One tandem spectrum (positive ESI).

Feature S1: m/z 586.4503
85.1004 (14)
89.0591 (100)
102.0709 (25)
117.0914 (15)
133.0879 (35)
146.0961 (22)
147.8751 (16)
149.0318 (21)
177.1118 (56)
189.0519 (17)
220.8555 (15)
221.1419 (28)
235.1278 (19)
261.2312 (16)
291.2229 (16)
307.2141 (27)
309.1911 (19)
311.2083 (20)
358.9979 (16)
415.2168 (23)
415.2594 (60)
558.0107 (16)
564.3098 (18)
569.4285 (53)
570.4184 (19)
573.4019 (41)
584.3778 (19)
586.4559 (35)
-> Small ions: 146.0961 C10H12N+, 117.0914 C6H13O2+, 89.0591 C4H9O2+, 85.1004 C6H13+. Formula: undetermined. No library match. Retention time: 8.5 min.

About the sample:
Acquired on: maXis 4G
Run type: blank
Study: Nobel twin study blood plasma
